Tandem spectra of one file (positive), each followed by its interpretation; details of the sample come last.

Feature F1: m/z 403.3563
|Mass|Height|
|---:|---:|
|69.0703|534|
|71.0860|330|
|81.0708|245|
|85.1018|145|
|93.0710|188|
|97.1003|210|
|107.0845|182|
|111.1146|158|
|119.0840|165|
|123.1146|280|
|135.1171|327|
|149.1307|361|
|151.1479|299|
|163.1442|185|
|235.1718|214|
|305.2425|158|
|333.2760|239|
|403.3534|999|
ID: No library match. Formula: undetermined. Fragments with one fitting formula: 163.1442 C7H19N2O2+, 151.1479 C11H19+, 135.1171 C10H15+, 97.1003 C7H13+, 85.1018 C6H13+, 71.0860 C5H11+, 69.0703 C5H9+.

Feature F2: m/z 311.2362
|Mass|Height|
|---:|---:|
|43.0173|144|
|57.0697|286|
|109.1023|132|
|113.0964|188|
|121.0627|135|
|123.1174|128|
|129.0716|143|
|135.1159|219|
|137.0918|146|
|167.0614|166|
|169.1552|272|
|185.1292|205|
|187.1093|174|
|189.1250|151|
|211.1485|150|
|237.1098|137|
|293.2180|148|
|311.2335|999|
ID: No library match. Formula: undetermined. Fragments with one fitting formula: 135.1159 C10H15+, 123.1174 C9H15+, 113.0964 C7H13O+, 57.0697 C4H9+, 43.0173 C2H3O+.

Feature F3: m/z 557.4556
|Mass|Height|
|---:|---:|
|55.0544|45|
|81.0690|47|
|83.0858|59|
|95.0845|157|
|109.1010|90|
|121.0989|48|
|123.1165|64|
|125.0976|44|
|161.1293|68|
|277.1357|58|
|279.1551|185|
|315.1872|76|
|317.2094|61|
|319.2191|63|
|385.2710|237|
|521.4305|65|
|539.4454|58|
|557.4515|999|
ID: Ion formula probably C36H61O4+.

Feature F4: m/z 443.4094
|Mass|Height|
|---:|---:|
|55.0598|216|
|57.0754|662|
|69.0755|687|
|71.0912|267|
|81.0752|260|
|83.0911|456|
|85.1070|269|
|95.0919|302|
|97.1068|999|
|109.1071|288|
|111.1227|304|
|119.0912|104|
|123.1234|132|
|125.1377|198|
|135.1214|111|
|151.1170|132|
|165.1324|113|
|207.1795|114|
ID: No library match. Formula: undetermined.

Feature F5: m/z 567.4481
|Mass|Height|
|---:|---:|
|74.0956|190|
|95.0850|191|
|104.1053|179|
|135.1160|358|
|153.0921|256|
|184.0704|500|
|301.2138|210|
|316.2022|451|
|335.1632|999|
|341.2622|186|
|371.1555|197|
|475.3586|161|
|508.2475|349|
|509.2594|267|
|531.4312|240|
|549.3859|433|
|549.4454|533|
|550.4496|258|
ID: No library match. Formula: undetermined. Fragments with one fitting formula: 135.1160 C10H15+, 95.0850 C7H11+, 74.0956 C4H12N+.

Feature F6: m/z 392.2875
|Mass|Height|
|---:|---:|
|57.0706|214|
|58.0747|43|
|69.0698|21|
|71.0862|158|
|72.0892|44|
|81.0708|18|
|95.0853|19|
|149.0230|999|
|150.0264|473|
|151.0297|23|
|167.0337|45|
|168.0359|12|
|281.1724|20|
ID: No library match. Formula: undetermined. Fragments with one fitting formula: 71.0862 C5H11+, 57.0706 C4H9+.

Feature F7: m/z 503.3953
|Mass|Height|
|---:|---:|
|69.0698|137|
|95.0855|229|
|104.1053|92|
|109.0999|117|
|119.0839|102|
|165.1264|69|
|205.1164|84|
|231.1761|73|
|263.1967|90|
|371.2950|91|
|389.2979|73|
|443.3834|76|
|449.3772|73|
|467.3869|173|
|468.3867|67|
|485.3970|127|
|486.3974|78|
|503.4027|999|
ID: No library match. Formula: undetermined. Fragments with one fitting formula: 95.0855 C7H11+, 69.0698 C5H9+.

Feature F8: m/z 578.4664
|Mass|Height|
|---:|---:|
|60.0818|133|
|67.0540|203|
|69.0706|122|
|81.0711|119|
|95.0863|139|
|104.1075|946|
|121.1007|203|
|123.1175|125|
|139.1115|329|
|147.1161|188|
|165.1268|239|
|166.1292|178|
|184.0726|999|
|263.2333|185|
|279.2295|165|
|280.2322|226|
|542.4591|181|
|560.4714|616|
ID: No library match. Formula: undetermined. Fragments with one fitting formula: 147.1161 C11H15+, 139.1115 C9H15O+, 121.1007 C9H13+, 104.1075 C5H14NO+, 69.0706 C5H9+, 67.0540 C5H7+.

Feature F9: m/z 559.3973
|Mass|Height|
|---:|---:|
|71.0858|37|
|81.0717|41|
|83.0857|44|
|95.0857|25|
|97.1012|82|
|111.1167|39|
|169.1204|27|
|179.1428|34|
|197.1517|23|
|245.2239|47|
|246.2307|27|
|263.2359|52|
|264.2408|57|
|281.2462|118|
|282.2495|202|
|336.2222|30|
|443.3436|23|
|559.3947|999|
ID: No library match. Formula: undetermined. Fragments with one fitting formula: 111.1167 C8H15+, 97.1012 C7H13+, 95.0857 C7H11+, 83.0857 C6H11+, 71.0858 C5H11+.

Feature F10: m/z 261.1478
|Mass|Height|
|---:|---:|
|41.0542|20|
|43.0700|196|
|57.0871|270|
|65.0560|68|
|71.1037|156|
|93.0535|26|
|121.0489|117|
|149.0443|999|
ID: Reads as siloxane background ion. Confidence 0.95.

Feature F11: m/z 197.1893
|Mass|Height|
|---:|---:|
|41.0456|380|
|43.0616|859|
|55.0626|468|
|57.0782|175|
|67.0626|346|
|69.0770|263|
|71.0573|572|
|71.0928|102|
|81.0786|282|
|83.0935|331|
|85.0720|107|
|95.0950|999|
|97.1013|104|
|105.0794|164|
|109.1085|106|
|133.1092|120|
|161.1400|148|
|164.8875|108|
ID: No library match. Formula: undetermined. Fragments with one fitting formula: 97.1013 C7H13+.

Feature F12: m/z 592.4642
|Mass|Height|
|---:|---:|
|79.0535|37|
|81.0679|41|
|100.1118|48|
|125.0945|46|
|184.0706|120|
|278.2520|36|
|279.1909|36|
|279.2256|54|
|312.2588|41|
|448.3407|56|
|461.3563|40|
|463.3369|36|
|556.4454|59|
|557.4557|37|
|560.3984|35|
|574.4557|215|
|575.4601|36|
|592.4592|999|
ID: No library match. Formula: undetermined. Precursor loses H2O to 574.4557, 2 H2O to 556.4454. Fragments with one fitting formula: 100.1118 C6H14N+, 79.0535 C6H7+.

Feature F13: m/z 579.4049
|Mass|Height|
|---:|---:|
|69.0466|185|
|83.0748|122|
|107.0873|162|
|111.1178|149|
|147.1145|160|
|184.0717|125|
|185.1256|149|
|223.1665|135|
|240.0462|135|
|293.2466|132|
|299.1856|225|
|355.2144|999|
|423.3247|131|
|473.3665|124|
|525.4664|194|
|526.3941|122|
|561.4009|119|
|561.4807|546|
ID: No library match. Formula: undetermined.

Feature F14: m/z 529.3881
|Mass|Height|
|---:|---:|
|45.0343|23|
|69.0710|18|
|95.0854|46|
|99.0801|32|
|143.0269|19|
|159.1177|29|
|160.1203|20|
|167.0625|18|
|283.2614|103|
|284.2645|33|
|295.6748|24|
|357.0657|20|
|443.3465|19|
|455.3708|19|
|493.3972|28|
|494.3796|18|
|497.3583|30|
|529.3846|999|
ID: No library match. Formula: undetermined. Fragments with one fitting formula: 95.0854 C7H11+.

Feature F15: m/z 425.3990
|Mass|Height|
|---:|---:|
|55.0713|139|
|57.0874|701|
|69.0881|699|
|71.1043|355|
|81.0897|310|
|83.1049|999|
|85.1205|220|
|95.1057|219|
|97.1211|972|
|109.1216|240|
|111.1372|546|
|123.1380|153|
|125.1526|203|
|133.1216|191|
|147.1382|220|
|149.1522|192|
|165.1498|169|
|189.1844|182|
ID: Ion formula probably C27H53O3+. This scan alone may not settle the call. Some main peaks are unassigned, so the spectrum may be mixed.

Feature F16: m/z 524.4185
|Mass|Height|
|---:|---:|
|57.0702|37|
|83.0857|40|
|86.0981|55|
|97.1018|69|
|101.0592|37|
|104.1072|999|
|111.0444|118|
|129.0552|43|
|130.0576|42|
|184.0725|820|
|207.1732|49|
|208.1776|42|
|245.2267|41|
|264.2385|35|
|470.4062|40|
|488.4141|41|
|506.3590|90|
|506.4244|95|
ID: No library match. Formula: undetermined. Fragments with one fitting formula: 111.0444 C6H7O2+, 104.1072 C5H14NO+, 97.1018 C7H13+.

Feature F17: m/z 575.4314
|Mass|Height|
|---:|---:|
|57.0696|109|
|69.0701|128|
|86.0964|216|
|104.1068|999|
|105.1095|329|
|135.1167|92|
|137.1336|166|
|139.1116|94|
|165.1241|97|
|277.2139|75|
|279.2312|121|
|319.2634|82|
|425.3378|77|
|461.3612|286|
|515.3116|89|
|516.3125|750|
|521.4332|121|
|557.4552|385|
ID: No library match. Formula: undetermined. Fragments with one fitting formula: 139.1116 C9H15O+, 135.1167 C10H15+, 104.1068 C5H14NO+, 86.0964 C5H12N+, 69.0701 C5H9+, 57.0696 C4H9+.

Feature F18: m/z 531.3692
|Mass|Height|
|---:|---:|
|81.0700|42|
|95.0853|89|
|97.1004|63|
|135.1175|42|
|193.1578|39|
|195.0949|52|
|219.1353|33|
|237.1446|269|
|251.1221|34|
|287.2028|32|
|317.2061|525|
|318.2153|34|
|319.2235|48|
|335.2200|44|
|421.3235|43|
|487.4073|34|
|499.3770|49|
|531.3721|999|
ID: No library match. Formula: undetermined. Fragments with one fitting formula: 97.1004 C7H13+, 95.0853 C7H11+, 81.0700 C6H9+.

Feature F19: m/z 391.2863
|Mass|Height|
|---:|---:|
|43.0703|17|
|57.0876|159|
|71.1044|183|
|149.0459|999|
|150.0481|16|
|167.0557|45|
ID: Reads as siloxane background ion. Confidence 0.95.

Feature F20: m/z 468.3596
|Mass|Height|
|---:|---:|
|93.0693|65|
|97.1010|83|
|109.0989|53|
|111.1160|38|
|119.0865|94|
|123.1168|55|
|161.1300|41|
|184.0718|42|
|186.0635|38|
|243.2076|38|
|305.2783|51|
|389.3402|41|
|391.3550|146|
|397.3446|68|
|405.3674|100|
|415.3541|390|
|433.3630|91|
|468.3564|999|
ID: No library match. Formula: undetermined. Fragments with one fitting formula: 123.1168 C9H15+, 111.1160 C8H15+, 97.1010 C7H13+, 93.0693 C7H9+.

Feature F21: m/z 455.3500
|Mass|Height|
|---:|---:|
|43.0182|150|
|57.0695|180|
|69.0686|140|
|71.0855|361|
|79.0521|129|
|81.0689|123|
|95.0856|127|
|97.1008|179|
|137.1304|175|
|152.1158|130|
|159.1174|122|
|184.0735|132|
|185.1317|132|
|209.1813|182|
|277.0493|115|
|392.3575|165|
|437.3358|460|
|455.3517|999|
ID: Ion formula probably C30H47O3+.

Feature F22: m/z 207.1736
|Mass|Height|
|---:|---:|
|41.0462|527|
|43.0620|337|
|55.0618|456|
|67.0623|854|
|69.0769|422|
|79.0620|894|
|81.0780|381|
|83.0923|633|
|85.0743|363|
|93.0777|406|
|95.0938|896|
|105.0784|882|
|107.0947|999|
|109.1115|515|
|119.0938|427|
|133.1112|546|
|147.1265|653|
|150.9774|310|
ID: Ion formula probably C14H23O+. Some main peaks are unassigned, so the spectrum may be mixed.

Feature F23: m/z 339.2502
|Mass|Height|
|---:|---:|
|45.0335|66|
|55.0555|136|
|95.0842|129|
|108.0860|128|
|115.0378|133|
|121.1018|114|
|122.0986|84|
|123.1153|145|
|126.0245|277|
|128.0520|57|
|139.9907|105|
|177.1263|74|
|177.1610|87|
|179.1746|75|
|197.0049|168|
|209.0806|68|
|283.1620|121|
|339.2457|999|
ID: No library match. Formula: undetermined. Fragments with one fitting formula: 121.1018 C9H13+, 45.0335 C2H5O+.

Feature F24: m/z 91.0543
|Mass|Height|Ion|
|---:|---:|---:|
|41.0382|65|C3H5+|
|51.0228|71|C4H3+|
|62.9624|94||
|62.9814|42||
|65.0394|999|C5H5+|
|72.9374|59||
|91.0538|577|C7H7+ (precursor)|
ID: Ion formula probably C7H7+. The call may need more than this one scan. Confidence 0.81.

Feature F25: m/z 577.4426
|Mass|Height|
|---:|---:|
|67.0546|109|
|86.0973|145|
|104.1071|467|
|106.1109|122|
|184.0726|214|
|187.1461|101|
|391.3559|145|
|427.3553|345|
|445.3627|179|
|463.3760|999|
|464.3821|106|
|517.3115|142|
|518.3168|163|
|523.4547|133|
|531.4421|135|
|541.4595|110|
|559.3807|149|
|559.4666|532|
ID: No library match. Formula: undetermined. Fragments with one fitting formula: 104.1071 C5H14NO+, 67.0546 C5H7+.

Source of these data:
Source: Homo sapiens
Acquired on: 6545 Q-TOF LC/MS
Study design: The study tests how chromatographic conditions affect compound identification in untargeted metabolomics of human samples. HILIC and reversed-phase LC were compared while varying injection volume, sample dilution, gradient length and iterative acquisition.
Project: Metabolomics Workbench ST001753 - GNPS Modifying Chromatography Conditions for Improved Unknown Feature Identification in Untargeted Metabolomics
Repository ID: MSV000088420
